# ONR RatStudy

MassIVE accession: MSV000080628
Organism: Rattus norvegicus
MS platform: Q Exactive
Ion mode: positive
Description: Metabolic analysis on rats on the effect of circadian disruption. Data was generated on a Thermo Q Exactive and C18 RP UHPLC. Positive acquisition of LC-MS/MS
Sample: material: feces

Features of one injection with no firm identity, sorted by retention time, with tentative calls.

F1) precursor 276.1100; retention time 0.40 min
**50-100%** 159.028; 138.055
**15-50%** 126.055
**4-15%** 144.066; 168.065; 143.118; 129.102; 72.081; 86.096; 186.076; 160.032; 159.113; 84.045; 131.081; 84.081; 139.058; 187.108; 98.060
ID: Fragment formulas: 168.065 C8H10NO3+, 159.028 C6H7O5+, 144.066 C6H10NO3+, 138.055 C7H8NO2+, 126.055 C6H8NO2+, 72.081 C4H10N+. [M+H-H2O]+ of C11H19NO8; best candidate, uncertain: N-Acetylmuramic Acid, CC(=O)NC1C(O)OC(CO)C(O)C1OC(C)C(=O)O. Likely class: Organooxygen compounds. (p = 0.69).
Possible structures (probability): N-Acetylmuramic Acid, CC(=O)NC1C(O)OC(CO)C(O)C1OC(C)C(=O)O as [M+H-H2O]+ (0.69); CC(O)=NC1C2OCC(O2)C(O)C1OC(C)C(=O)O as [M+H]+ (0.17); not listed (0.14)

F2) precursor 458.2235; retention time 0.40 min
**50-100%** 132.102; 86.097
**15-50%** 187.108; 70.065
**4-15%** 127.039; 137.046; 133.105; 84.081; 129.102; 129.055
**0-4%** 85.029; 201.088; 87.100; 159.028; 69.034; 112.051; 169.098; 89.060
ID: Low-mass fragments fit 86.097 C5H12N+, 84.081 C5H10N+, 70.065 C4H8N+. Possible markers: 86.097 (leucine or isoleucine immonium), 70.065 (proline immonium). No confident formula. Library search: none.

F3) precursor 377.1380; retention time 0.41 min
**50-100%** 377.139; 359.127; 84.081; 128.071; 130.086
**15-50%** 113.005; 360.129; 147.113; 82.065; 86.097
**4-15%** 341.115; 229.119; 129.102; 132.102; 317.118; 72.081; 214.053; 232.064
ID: Losses from the precursor: H2O to 359.127, 2 H2O to 341.115. Low-mass fragments fit 86.097 C5H12N+, 84.081 C5H10N+, 82.065 C5H8N+, 72.081 C4H10N+. Possible markers: 86.097 (leucine or isoleucine immonium), 84.081 (lysine or pipecolate immonium). Ranked ion formulas (unconfirmed): C15H25N2O7S+, score 0.45. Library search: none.

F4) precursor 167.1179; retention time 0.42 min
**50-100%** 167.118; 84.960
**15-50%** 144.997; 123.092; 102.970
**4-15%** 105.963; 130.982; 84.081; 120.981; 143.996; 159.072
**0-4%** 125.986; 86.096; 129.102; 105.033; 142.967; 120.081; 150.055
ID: Best ion formula, uncertain: C9H15N2O+. A better scan would help confirm this. Some main peaks are unassigned, so the spectrum may be mixed.

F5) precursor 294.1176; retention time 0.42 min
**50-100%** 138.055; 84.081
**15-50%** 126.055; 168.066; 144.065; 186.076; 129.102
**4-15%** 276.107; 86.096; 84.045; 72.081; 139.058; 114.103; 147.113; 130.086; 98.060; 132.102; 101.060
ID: Losses from the precursor: H2O to 276.107. Assigned ions: 186.076 C8H12NO4+, 168.066 C8H10NO3+, 144.065 C6H10NO3+, 138.055 C7H8NO2+, 126.055 C6H8NO2+, 84.081 C5H10N+. Likely N-Acetylmuramic Acid, CC(=O)NC1C(O)OC(CO)C(O)C1OC(C)C(=O)O or a close isomer (C11H19NO8, [M+H]+). (p = 0.83).
Possible structures for C11H19NO8 [M+H]+ (probability): N-Acetylmuramic Acid, CC(=O)NC1C(O)OC(CO)C(O)C1OC(C)C(=O)O (0.59); not listed (0.41)

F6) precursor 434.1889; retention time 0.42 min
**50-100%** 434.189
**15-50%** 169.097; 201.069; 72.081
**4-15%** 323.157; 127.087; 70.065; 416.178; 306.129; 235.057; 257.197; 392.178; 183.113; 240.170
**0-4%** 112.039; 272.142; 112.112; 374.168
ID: Losses from the precursor: H2O to 416.178, C2H2O to 392.178. Assigned ions: 416.178 C17H30N5O3S2+, 323.157 C12H27N4O2S2+, 169.097 C8H13N2O2+, 127.087 C6H11N2O+, 72.081 C4H10N+, 70.065 C4H8N+. C17H32N5O4S2+; most likely C17H31N5O4S2 as [M+H]+. No structure assigned. Likely class: Carboxylic acids and derivatives. (p = 0.87)

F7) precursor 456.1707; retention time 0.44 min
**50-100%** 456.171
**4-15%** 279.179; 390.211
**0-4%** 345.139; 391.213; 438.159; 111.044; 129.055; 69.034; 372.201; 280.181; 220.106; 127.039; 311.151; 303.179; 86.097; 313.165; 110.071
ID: Losses from the precursor: H2O to 438.159. C17H31N5NaO4S2+; most likely C17H31N5O4S2 as [M+Na]+. No structure assigned. Another ion of the same compound would help confirm this. (p = 0.81)

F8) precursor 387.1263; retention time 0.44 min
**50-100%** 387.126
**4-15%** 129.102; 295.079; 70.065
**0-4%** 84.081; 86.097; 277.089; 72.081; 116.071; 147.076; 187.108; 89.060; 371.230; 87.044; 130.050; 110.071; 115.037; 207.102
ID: Low-mass fragments fit 116.071 C5H10NO2+, 86.097 C5H12N+, 84.081 C5H10N+, 72.081 C4H10N+, 70.065 C4H8N+. Possible markers: 86.097 (leucine or isoleucine immonium), 84.081 (lysine or pipecolate immonium), 70.065 (proline immonium). No confident formula. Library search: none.

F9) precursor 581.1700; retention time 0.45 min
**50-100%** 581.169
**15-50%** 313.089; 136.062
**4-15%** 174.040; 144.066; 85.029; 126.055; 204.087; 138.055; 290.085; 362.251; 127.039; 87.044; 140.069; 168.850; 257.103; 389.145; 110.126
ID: The ion is C21H34NaO17+. Another ion of the same compound would help confirm this.

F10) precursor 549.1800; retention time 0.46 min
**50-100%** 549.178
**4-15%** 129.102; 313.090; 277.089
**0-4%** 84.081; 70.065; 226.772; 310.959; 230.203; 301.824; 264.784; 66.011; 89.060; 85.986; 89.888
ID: Low-mass fragments fit 89.060 C4H9O2+, 84.081 C5H10N+, 70.065 C4H8N+. Possible markers: 89.060 (polyethylene glycol unit), 84.081 (lysine or pipecolate immonium), 70.065 (proline immonium). No confident formula. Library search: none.

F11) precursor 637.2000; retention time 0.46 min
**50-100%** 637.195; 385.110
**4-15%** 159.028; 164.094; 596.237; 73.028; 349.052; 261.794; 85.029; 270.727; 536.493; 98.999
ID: Low-mass fragments fit 85.029 C4H5O2+, 73.028 C3H5O2+. No confident formula. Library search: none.

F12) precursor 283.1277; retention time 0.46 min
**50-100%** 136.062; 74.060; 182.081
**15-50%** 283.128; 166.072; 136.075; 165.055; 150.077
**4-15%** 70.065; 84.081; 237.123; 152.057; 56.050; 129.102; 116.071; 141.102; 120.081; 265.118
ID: Losses from the precursor: CH2O2 to 237.123. Peaks explained: 182.081 C9H12NO3+, 166.072 C5H12NO5+, 74.060 C3H8NO+. The ion is C13H19N2O5+. (p = 0.99)

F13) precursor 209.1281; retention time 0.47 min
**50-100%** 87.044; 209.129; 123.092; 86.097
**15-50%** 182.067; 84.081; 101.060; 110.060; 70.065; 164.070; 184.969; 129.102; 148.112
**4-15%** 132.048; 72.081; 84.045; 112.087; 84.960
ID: Losses from the precursor: C2H7N to 164.070. Peaks explained: 123.092 C7H11N2+, 87.044 C4H7O2+, 86.097 C5H12N+. Best ion formula, uncertain: C11H17N2O2+. (p = 0.90)

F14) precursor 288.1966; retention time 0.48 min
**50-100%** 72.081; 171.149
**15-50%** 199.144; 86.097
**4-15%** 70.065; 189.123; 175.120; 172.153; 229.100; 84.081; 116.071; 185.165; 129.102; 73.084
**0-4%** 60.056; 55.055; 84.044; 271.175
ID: Low-mass fragments fit 116.071 C5H10NO2+, 86.097 C5H12N+, 84.081 C5H10N+, 72.081 C4H10N+, 70.065 C4H8N+. Possible markers: 86.097 (leucine or isoleucine immonium). No confident formula. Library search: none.

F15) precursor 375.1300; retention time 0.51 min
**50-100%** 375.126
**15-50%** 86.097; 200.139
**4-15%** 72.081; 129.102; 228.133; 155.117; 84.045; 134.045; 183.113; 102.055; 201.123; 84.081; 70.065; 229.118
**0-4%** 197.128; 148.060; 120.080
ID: Low-mass fragments fit 102.055 C4H8NO2+, 86.097 C5H12N+, 84.081 C5H10N+, 84.045 C4H6NO+, 72.081 C4H10N+. Possible markers: 86.097 (leucine or isoleucine immonium), 84.081 (lysine or pipecolate immonium), 84.045 (glutamate or glutamine fragment). Ranked ion formulas (unconfirmed): C17H19N4O6+, score 0.26. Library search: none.

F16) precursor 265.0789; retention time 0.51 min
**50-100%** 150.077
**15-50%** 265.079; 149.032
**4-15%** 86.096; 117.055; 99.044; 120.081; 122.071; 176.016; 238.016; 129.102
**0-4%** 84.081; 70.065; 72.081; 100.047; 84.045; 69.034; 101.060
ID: Assigned ions: 149.032 C5H6N2NaO2+, 117.055 C5H9O3+, 86.096 C5H12N+. [M+Na]+ of C10H14N2O5; best candidate, uncertain: Thymidine, Cc1cn(C2CC(O)C(CO)O2)c(=O)[nH]c1=O. Likely class: Pyrimidine nucleosides. (p = 0.68).
Possible structures for C10H14N2O5 [M+Na]+ (probability): Thymidine, Cc1cn(C2CC(O)C(CO)O2)c(=O)[nH]c1=O (0.68); CC=C1C(=O)NC(=O)N1C1CC(O)C(CO)O1 (0.04); CC(=O)C1=NC(=O)N(C2CC(O)C(CO)O2)C1 (0.04); not listed (0.24)

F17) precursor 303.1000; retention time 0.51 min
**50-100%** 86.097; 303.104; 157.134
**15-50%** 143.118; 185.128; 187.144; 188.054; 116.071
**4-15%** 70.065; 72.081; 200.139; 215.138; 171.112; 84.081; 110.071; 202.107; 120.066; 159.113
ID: Low-mass fragments fit 116.071 C5H10NO2+, 86.097 C5H12N+, 84.081 C5H10N+, 72.081 C4H10N+, 70.065 C4H8N+. Possible markers: 86.097 (leucine or isoleucine immonium). Ranked ion formulas (unconfirmed): C12H19N2O5S+, score 0.19. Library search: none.

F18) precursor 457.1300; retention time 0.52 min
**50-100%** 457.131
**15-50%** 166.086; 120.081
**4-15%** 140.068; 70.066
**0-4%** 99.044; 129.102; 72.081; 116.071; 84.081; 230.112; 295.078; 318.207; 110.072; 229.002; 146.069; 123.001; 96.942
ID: Low-mass fragments fit 120.081 C8H10N+, 116.071 C5H10NO2+, 84.081 C5H10N+, 72.081 C4H10N+, 70.066 C4H8N+. Possible markers: 120.081 (phenylalanine immonium), 70.066 (proline immonium). No confident formula. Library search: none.

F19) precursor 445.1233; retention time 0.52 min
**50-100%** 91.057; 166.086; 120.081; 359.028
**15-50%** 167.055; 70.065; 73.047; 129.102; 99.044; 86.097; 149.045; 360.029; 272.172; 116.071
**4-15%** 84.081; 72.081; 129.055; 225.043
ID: Reads as metal adduct ion. A better scan would help confirm this. (p = 0.84)

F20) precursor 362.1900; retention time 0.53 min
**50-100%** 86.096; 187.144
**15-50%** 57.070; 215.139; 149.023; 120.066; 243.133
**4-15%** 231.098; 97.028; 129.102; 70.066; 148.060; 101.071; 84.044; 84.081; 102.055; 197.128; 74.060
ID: Main product ions: 187.144 C9H19N2O2+, 86.096 C5H12N+. [M+H]+ of C15H27N3O7; a weak lead is Leu-Thr-Glu, CC(C)CC(N)C(=O)NC(C(=O)NC(CCC(=O)O)C(=O)O)C(C)O or something close to it. (p = 0.51).
Possible structures for C15H27N3O7 [M+H]+ (probability): Leu-Glu-Thr, CC(C)CC(N)C(=O)NC(CCC(=O)O)C(=O)NC(C(=O)O)C(C)O (0.09); Ile-Glu-Thr, CCC(C)C(N)C(=O)NC(CCC(=O)O)C(=O)NC(C(=O)O)C(C)O (0.05); Leu-Thr-Glu, CC(C)CC(N)C(=O)NC(C(=O)NC(CCC(=O)O)C(=O)O)C(C)O (0.04); not listed (0.82)

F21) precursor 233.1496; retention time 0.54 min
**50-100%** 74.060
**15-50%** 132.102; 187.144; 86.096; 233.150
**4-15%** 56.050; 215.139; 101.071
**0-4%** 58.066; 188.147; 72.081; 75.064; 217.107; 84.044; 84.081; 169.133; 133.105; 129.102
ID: Losses from the precursor: CH2O2 to 187.144. C10H21N2O4+; most likely C10H20N2O4 as [M+H]+. No structure assigned. (p = 0.98).
Possible structures for C10H20N2O4 [M+H]+ (probability): Threonylleucine, CC(C)CC(NC(=O)C(N)C(C)O)C(=O)O (0.30); Thr-Ile, CCC(C)C(NC(=O)C(N)C(C)O)C(=O)O (0.10); not listed (0.60)

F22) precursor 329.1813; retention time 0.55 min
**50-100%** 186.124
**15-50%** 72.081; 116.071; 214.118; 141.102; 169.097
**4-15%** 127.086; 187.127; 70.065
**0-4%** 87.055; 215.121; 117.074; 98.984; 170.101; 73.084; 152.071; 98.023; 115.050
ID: Fragment formulas: 186.124 C8H16N3O2+, 116.071 C5H10NO2+, 72.081 C4H10N+. [M+H]+ of C14H24N4O5; a weak lead is Asn-Val-Pro, CC(C)C(NC(=O)C(N)CC(N)=O)C(=O)N1CCCC1C(=O)O or something close to it. Likely class: Carboxylic acids and derivatives. (p = 0.61).
Possible structures for C14H24N4O5 [M+H]+ (probability): Asn-Val-Pro, CC(C)C(NC(=O)C(N)CC(N)=O)C(=O)N1CCCC1C(=O)O (0.61); not listed (0.39)

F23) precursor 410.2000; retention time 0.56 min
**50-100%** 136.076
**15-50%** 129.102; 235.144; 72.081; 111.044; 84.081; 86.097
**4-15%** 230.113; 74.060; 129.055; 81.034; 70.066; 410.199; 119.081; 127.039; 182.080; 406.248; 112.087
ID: C16H29N5NaO6+; most likely C16H29N5O6 as [M+Na]+. No structure assigned. Likely class: Polypeptides. Another ion of the same compound would help confirm this. (p = 0.79)

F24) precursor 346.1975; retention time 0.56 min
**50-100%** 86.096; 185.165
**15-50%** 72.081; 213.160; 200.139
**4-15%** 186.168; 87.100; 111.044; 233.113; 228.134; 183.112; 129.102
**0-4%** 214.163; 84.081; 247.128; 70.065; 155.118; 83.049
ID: Losses from the precursor: C6H10O4 to 200.139. Peaks explained: 185.165 C10H21N2O+, 86.096 C5H12N+. C15H28N3O6+; most likely C15H27N3O6 as [M+H]+. No structure assigned. (p = 0.96).
Possible structures for C15H27N3O6 [M+H]+ (probability): Val-Leu-Asp, CC(C)CC(NC(=O)C(N)C(C)C)C(=O)NC(CC(=O)O)C(=O)O (0.11); Val-Ile-Asp, CCC(C)C(NC(=O)C(N)C(C)C)C(=O)NC(CC(=O)O)C(=O)O (0.05); Leu-Val-Asp, CC(C)CC(N)C(=O)NC(C(=O)NC(CC(=O)O)C(=O)O)C(C)C (0.03); not listed (0.81)

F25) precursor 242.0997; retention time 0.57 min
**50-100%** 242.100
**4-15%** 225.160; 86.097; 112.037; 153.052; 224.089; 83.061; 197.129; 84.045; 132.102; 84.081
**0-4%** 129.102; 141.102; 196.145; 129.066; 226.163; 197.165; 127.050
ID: Losses from the precursor: H2O to 224.089. The ion is C9H17NNaO5+. (p = 0.98)
